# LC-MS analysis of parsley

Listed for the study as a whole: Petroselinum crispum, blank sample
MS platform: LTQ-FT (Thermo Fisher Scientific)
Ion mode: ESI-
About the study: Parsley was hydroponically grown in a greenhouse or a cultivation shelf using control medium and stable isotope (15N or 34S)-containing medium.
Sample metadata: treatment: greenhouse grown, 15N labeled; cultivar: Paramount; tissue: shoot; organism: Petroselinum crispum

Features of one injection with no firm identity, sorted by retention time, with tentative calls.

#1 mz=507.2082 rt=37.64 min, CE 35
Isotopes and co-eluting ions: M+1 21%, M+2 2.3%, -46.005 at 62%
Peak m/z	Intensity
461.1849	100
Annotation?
Ion formula probably C22H35O13-. This ion alone may not settle the call. Some main peaks are unassigned, so the spectrum may be mixed.

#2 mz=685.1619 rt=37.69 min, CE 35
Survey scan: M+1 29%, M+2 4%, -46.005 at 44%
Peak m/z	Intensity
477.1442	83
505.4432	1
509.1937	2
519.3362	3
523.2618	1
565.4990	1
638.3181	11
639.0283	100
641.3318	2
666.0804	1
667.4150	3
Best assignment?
Ion formula probably C29H33O19-. Some main peaks are unassigned, so the spectrum may be mixed.

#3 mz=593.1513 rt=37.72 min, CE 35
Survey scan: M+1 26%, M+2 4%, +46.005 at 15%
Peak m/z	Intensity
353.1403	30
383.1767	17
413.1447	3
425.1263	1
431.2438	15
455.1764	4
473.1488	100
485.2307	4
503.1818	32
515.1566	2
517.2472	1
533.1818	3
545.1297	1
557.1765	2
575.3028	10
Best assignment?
Composition C27H29O15-; not identified further. This scan alone may not settle the call.

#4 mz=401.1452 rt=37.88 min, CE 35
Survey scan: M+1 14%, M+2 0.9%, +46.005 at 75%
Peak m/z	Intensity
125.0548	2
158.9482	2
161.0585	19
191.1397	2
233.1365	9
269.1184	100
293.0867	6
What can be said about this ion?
Composition C18H25O10-; not identified further. This scan alone may not settle the call.
Fragment ions: 269.1184: C17H17O3-; 293.0867: C11H17O9-

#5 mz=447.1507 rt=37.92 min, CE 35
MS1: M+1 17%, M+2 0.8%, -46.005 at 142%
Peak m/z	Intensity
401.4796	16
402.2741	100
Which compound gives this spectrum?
Composition C19H27O12-; not identified further. This ion alone may not settle the call. Some main peaks are unassigned, so the spectrum may be mixed.

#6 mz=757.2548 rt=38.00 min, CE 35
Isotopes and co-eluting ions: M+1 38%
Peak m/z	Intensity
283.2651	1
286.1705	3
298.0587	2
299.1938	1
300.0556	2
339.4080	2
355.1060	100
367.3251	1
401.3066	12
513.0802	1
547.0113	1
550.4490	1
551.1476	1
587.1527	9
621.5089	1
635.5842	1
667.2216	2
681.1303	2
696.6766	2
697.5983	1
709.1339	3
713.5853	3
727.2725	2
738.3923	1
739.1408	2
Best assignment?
Ion formula probably C34H45O19-. This scan alone may not settle the call.

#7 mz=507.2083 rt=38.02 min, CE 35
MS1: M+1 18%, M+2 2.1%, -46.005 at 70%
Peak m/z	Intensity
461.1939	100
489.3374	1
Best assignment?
Composition C22H35O13-; not identified further. This scan alone may not settle the call. Some main peaks are unassigned, so the spectrum may be mixed.

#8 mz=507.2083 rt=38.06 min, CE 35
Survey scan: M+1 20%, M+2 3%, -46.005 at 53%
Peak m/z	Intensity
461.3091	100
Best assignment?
Composition C22H35O13-; not identified further. This scan alone may not settle the call. Some main peaks are unassigned, so the spectrum may be mixed.

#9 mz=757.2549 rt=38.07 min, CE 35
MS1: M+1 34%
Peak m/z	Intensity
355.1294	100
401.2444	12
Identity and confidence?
Ion formula probably C34H45O19-. This scan alone may not settle the call. Some main peaks are unassigned, so the spectrum may be mixed.

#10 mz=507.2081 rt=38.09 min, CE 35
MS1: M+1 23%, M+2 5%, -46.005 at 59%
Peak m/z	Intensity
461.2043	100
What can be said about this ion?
Composition C22H35O13-; not identified further. This scan alone may not settle the call.
Fragment ions: 461.2043: C21H33O11- (CH2O2 lost)

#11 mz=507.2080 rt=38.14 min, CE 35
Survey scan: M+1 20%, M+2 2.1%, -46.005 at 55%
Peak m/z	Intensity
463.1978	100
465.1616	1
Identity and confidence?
Composition C22H35O13-; not identified further. This scan alone may not settle the call. Some main peaks are unassigned, so the spectrum may be mixed.

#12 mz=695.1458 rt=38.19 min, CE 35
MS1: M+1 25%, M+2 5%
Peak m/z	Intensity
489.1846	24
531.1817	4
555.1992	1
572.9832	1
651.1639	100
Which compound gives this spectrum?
Ion formula probably C30H31O19-. This scan alone may not settle the call.

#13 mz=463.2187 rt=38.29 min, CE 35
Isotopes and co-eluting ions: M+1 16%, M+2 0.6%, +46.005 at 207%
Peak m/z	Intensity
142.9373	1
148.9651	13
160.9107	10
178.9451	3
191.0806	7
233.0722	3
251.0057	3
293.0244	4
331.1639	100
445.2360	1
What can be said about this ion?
Ion formula probably C21H35O11-. This scan alone may not settle the call.

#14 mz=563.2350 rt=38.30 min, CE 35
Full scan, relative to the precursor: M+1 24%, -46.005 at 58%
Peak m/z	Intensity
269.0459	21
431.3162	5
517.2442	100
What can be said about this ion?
Ion formula probably C25H39O14-. This scan alone may not settle the call. Some main peaks are unassigned, so the spectrum may be mixed.

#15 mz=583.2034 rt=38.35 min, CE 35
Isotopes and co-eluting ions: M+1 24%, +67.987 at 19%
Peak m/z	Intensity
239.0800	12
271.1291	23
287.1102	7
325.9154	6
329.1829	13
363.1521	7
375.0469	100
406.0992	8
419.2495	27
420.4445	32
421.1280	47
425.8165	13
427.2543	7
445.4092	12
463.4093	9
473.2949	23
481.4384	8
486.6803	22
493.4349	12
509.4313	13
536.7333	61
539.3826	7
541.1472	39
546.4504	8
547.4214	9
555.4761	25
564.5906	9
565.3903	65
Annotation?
Ion formula probably C27H35O14-. Some main peaks are unassigned, so the spectrum may be mixed.
